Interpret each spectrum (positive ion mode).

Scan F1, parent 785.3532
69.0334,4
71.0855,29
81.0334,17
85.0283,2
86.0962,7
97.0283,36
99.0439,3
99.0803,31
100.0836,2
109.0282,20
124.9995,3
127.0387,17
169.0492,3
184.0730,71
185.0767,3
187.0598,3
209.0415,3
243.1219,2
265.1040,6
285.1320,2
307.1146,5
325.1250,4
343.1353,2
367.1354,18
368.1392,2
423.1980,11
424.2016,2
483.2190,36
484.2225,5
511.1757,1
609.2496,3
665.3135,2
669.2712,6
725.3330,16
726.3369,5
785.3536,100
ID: Precursor loses C2H4O2 to 725.3330. Low-mass fragments fit 127.0387 C6H7O3+, 109.0282 C6H5O2+, 99.0803 C6H11O+, 97.0283 C5H5O2+, 86.0962 C5H12N+, 81.0334 C5H5O+, 71.0855 C5H11+, 69.0334 C4H5O+. It comes off at 448 s.

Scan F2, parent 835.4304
69.0334,2
69.0698,23 C5H9+
71.0854,50 C5H11+
72.0887,2
73.0645,3
81.0334,9 C5H5O+
81.0697,1
85.0281,2
97.0282,29 C5H5O2+
97.0646,9 C6H9O+
99.0441,2
99.0802,100 C6H11O+
100.0836,4
109.0282,17 C6H5O2+
115.0751,70 C6H11O2+
116.0784,3
127.0387,36 C6H7O3+
128.0421,1
168.0650,1
169.0490,3
184.0731,2
187.0598,14 C8H11O5+
225.1113,2
243.1222,10 C12H19O5+
275.0905,2
283.1181,1
285.1326,22 C14H21O6+
286.1363,2
303.1429,5 C14H23O7+
ID: Ion formula probably C40H67O18+. (p = 0.75). It comes off at 438 s.

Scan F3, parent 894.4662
69.0336,1
69.0698,6 C5H9+
71.0854,46 C5H11+
72.0887,1
81.0334,19 C5H5O+
85.0283,1
97.0282,8 C5H5O2+
97.0646,9 C6H9O+
99.0439,3
99.0802,100 C6H11O+
100.0835,4
103.0388,1
109.0282,81 C6H5O2+
110.0315,2
115.0751,14 C6H11O2+
127.0387,38 C6H7O3+
128.0420,1
139.0388,4 C7H7O3+
139.0752,2
141.0542,1
169.0491,16 C8H9O4+
187.0597,6 C8H11O5+
225.1115,3
229.0701,11 C10H13O6+
243.1221,2
275.0909,2
283.1175,1
285.1326,24 C14H21O6+
286.1358,2
296.0647,52
297.0717,6
303.1431,5 C14H23O7+
343.1377,11 C16H23O8+
345.1534,6 C16H25O8+
459.1765,13
621.2795,4
ID: Ion formula probably C42H72NO19+. (p = 0.55). It comes off at 443 s.

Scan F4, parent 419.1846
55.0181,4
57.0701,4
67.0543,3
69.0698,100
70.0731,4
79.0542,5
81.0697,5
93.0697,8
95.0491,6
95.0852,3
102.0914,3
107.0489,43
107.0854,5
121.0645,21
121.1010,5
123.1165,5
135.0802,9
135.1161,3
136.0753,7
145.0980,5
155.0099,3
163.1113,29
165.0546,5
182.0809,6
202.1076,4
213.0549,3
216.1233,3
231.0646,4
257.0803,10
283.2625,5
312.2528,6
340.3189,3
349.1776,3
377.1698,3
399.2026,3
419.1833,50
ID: Tentative formulas, best first: C26H27O5+, score 0.73. Under C26H27O5+: fragments: 257.0803 C15H13O4+, 165.0546 C9H9O3+, 163.1113 C11H15O+, 135.0802 C9H11O+, 123.1165 C9H15+, 121.0645 C8H9O+, 107.0854 C8H11+, 107.0489 C7H7O+, 95.0491 C6H7O+, 93.0697 C7H9+, 81.0697 C6H9+, 79.0542 C6H7+, 69.0698 C5H9+, 57.0701 C4H9+. It comes off at 455 s.

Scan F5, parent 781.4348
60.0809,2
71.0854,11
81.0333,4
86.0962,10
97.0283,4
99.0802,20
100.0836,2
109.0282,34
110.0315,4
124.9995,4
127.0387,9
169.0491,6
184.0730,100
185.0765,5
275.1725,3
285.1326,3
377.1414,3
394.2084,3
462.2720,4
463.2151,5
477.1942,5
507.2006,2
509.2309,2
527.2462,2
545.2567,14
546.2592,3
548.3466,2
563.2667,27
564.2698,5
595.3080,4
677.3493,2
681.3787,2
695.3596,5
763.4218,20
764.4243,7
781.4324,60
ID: Low-mass fragments fit 169.0491 C8H9O4+, 127.0387 C6H7O3+, 109.0282 C6H5O2+, 99.0802 C6H11O+, 86.0962 C5H12N+, 71.0854 C5H11+. It comes off at 455 s.

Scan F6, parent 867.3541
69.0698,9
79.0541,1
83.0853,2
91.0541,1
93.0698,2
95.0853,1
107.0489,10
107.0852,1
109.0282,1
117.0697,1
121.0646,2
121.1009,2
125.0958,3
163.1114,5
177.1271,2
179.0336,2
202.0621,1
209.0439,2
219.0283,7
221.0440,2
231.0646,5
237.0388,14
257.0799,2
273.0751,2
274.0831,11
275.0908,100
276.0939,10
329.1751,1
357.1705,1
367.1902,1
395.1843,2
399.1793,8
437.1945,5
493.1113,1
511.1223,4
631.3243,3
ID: Low-mass fragments fit 107.0489 C7H7O+, 69.0698 C5H9+. It comes off at 446 s.

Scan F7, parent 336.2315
55.0545,7 C4H7+
57.0337,7 C3H5O+
57.0700,3
67.0542,18 C5H7+
69.0698,15 C5H9+
71.0854,1
79.0541,4
81.0697,24 C6H9+
83.0853,11 C6H11+
91.0540,3
93.0697,6 C7H9+
95.0853,22 C7H11+
97.0646,2
97.1010,6 C7H13+
105.0697,2
107.0853,5 C8H11+
109.1010,11 C8H13+
111.0802,2
111.1165,2
119.0853,3
121.1009,5
123.1165,6 C9H15+
130.0648,100 C9H8N+
131.0683,5
133.1009,4 C10H13+
135.1165,3
137.1322,3
147.1165,3
149.1320,2
161.1322,2
163.1477,2
175.1478,2
229.9591,2
245.2257,2
263.2365,3
336.2302,4 precursor
ID: Likely formula C23H29NO ([M+H]+, ion C23H30NO+). (p = 0.78). It comes off at 450 s.

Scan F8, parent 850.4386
69.0334,1
69.0698,1
71.0491,3
71.0854,48 C5H11+
72.0888,1
74.0962,2
81.0333,6 C5H5O+
85.0282,2
85.0646,2
97.0282,4 C5H5O2+
99.0439,1
99.0802,100 C6H11O+
100.0835,4
109.0282,17 C6H5O2+
113.0594,15 C6H9O2+
127.0387,23 C6H7O3+
131.0700,2
169.0491,3
187.0597,3
221.0442,1
225.1115,3
243.1223,2
274.0831,2
275.0905,7 C15H15O5+
276.0939,2
285.1326,33 C14H21O6+
286.1358,3
299.1120,2
303.1431,2
401.2151,1
ID: Ion formula probably C40H68NO18+. Another ion of the same compound would help confirm this. (p = 0.54). It comes off at 456 s.

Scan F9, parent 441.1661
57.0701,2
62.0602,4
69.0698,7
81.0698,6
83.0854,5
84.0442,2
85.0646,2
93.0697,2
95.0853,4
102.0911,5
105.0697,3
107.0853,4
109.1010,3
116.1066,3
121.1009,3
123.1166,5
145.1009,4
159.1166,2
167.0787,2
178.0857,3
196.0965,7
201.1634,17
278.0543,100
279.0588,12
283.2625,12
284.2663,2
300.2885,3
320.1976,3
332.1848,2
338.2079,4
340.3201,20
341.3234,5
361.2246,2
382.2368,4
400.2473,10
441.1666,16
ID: Low-mass fragments fit 102.0911 C5H12NO+, 83.0854 C6H11+, 81.0698 C6H9+, 69.0698 C5H9+. It comes off at 453 s.

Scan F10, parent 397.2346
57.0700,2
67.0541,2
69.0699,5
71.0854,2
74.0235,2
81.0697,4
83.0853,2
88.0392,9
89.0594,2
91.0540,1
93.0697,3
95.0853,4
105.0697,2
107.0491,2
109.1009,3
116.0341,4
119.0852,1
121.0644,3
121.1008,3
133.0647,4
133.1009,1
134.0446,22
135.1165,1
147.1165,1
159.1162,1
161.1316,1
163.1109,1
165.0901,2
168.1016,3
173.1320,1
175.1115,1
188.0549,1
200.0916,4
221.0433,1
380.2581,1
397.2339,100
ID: Low-mass fragments fit 168.1016 C9H14NO2+, 161.1316 C12H17+, 159.1162 C12H15+, 147.1165 C11H15+, 135.1165 C10H15+, 133.1009 C10H13+, 121.0644 C8H9O+, 119.0852 C9H11+, 116.0341 C4H6NO3+, 109.1009 C8H13+, 107.0491 C7H7O+, 105.0697 C8H9+, 95.0853 C7H11+, 93.0697 C7H9+, 91.0540 C7H7+, 89.0594 C4H9O2+, 88.0392 C3H6NO2+, 83.0853 C6H11+, 81.0697 C6H9+, 74.0235 C2H4NO2+, 71.0854 C5H11+, 69.0699 C5H9+, 67.0541 C5H7+, 57.0700 C4H9+. It comes off at 439 s.

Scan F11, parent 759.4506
58.0653,3
60.0445,13 C2H6NO+
69.0698,3
72.0807,5 C4H10N+
86.0962,2
100.1118,100 C6H14N+
101.1151,3
107.0489,6 C7H7O+
136.0754,3
160.0753,2
170.0807,4
178.0859,3
184.0729,26 C9H12O4+•
188.0913,4
190.1222,7 C12H16NO+
199.1801,6 C11H23N2O+
206.1015,5 C8H16NO5+
218.1534,2
227.1748,9 C12H23N2O2+
232.1328,2
250.1431,2
258.1848,2
287.1605,2
333.2010,6 C15H29N2O6+
387.2268,2
432.2693,8 C20H38N3O7+
437.2269,21 C22H33N2O7+
438.2302,3
465.2217,2
505.2896,10 C27H41N2O7+
506.2926,2
536.2953,3
660.3839,3
663.3943,2
691.3894,2
731.4562,3
ID: Ion formula probably C40H63N4O10+. (p = 0.51). It comes off at 455 s.

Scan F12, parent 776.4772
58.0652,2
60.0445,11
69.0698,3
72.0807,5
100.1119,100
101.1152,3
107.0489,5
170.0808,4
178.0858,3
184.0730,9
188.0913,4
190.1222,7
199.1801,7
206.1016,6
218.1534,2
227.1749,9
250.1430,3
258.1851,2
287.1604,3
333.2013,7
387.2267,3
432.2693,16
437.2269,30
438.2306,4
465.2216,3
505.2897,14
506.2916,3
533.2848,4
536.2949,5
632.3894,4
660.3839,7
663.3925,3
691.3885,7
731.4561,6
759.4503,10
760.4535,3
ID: Precursor loses NH3 to 759.4503. Low-mass fragments fit 107.0489 C7H7O+, 100.1119 C6H14N+, 60.0445 C2H6NO+. It comes off at 456 s.

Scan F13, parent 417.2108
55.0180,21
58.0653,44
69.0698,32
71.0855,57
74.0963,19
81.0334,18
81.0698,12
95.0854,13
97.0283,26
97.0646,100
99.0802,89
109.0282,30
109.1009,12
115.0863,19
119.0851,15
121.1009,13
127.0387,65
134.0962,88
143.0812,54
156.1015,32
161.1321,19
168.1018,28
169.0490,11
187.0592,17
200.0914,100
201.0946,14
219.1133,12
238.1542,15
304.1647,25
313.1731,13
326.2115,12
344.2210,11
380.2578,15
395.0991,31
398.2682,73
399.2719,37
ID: Low-mass fragments fit 169.0490 C8H9O4+, 168.1018 C9H14NO2+, 161.1321 C12H17+, 156.1015 C8H14NO2+, 143.0812 C6H11N2O2+, 134.0962 C9H12N+, 127.0387 C6H7O3+, 119.0851 C9H11+, 115.0863 C5H11N2O+, 109.1009 C8H13+, 109.0282 C6H5O2+, 99.0802 C6H11O+, 97.0646 C6H9O+, 97.0283 C5H5O2+, 95.0854 C7H11+, 81.0698 C6H9+, 81.0334 C5H5O+, 74.0963 C4H12N+, 71.0855 C5H11+, 69.0698 C5H9+, 58.0653 C3H8N+, 55.0180 C3H3O+. It comes off at 444 s.

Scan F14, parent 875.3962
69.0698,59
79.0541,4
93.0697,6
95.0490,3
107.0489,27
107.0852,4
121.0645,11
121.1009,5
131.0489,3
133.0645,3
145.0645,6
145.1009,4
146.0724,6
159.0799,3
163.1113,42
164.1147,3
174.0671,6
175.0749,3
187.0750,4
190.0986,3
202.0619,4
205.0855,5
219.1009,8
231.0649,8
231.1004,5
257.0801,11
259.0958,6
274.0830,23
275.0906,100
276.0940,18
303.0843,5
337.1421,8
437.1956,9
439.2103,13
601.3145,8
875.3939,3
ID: Low-mass fragments fit 163.1113 C11H15O+, 121.0645 C8H9O+, 107.0489 C7H7O+, 93.0697 C7H9+, 69.0698 C5H9+. It comes off at 445 s.

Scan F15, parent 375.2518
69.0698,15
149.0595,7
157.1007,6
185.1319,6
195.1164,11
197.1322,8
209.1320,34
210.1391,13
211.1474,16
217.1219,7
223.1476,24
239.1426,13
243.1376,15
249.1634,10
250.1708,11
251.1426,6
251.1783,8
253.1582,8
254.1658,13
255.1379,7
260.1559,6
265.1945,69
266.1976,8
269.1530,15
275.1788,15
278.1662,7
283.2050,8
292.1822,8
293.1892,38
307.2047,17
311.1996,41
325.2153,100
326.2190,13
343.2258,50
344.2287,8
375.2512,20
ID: Precursor loses CH4O to 343.2258. Low-mass fragments fit 157.1007 C12H13+, 69.0698 C5H9+. Tentative formulas, best first: C23H35O4+, score 0.44. It comes off at 439 s.

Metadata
Source: Alternaria
MS platform: Q Exactive
Study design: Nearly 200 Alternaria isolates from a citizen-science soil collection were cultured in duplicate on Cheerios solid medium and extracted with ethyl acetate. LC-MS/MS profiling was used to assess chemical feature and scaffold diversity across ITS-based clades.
This injection: material: fungal culture extract; time: 3 weeks; method: C18 reverse phase, positive ESI, Q Exactive; extract: ethyl acetate
Study: Chemical and Genetic Fungal Diversity
Tags: LCMS, ALTERNARIA
Repository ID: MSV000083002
